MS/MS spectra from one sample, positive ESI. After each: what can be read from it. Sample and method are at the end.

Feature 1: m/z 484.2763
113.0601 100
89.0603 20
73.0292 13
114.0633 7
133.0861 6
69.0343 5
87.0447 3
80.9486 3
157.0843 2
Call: Small ions: 113.0601 C6H9O2+, 89.0603 C4H9O2+, 73.0292 C3H5O2+, 69.0343 C4H5O+. Possible markers: 89.0603 (polyethylene glycol unit). Eluted at 7.5 min.

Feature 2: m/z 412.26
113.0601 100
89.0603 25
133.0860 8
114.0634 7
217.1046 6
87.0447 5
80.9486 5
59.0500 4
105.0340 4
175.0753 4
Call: Small ions: 113.0601 C6H9O2+, 89.0603 C4H9O2+. Possible markers: 89.0603 (polyethylene glycol unit). Eluted at 7.5 min.

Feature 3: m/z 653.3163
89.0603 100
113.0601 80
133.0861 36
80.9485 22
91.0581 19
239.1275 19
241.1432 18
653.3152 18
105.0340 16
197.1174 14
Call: Small ions: 113.0601 C6H9O2+, 89.0603 C4H9O2+. Possible markers: 89.0603 (polyethylene glycol unit). Eluted at 7.5 min.

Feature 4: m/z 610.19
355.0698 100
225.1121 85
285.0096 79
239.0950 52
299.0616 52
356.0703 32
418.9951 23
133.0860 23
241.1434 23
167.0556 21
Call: Not annotated. Eluted at 7.5 min.

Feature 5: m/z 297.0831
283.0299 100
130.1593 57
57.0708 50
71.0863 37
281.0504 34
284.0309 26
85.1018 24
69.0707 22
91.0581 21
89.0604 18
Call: Small ions: 89.0604 C4H9O2+, 85.1018 C6H13+, 71.0863 C5H11+, 69.0707 C5H9+. Possible markers: 89.0604 (polyethylene glycol unit). Eluted at 7.3 min.

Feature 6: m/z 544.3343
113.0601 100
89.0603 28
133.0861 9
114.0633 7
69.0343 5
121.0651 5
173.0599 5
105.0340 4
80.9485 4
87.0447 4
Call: Small ions: 113.0601 C6H9O2+, 89.0603 C4H9O2+, 69.0343 C4H5O+. Possible markers: 89.0603 (polyethylene glycol unit). Eluted at 7.5 min.

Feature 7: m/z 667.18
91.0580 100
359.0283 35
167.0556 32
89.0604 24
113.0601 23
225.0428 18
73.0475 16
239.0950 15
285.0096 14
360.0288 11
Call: Reads as siloxane background ion. (p = 0.95). Eluted at 7.4 min.

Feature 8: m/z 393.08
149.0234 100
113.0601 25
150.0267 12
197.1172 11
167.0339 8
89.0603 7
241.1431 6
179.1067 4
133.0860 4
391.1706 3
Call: Small ions: 113.0601 C6H9O2+, 89.0603 C4H9O2+. Eluted at 7.3 min.

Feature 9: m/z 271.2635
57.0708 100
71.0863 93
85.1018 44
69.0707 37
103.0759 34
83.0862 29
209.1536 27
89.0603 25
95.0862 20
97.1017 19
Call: Small ions: 103.0759 C5H11O2+, 97.1017 C7H13+, 89.0603 C4H9O2+, 85.1018 C6H13+, 83.0862 C6H11+, 71.0863 C5H11+, 69.0707 C5H9+. Possible markers: 89.0603 (polyethylene glycol unit). Eluted at 7.5 min.

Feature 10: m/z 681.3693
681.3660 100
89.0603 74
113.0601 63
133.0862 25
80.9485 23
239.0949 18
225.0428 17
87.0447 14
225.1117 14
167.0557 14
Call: Small ions: 113.0601 C6H9O2+, 89.0603 C4H9O2+, 87.0447 C4H7O2+. Possible markers: 89.0603 (polyethylene glycol unit). Eluted at 7.4 min.

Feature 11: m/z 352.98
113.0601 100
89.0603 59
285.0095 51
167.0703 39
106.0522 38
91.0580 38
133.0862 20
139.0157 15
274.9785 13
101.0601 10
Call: Small ions: 113.0601 C6H9O2+, 101.0601 C5H9O2+, 89.0603 C4H9O2+. Possible markers: 89.0603 (polyethylene glycol unit). Eluted at 7.3 min.

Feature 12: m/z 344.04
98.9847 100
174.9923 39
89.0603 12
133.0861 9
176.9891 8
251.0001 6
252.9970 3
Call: Small ions: 89.0603 C4H9O2+. Eluted at 7.5 min.

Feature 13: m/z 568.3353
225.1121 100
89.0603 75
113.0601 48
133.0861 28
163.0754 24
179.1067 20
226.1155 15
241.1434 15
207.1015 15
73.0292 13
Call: Small ions: 113.0601 C6H9O2+, 89.0603 C4H9O2+, 73.0292 C3H5O2+. Possible markers: 89.0603 (polyethylene glycol unit). Eluted at 7.4 min.

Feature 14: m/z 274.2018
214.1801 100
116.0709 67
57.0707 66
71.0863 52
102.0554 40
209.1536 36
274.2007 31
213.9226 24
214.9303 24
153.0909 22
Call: Small ions: 116.0709 C5H10NO2+, 102.0554 C4H8NO2+, 71.0863 C5H11+, 57.0707 C4H9+. Eluted at 7.3 min.

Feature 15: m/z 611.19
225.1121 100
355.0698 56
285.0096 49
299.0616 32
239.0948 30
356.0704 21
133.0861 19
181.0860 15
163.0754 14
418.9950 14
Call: Unknown. Eluted at 7.5 min.

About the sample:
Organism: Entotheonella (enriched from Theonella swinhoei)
Mass spectrometer: Q Exactive
Study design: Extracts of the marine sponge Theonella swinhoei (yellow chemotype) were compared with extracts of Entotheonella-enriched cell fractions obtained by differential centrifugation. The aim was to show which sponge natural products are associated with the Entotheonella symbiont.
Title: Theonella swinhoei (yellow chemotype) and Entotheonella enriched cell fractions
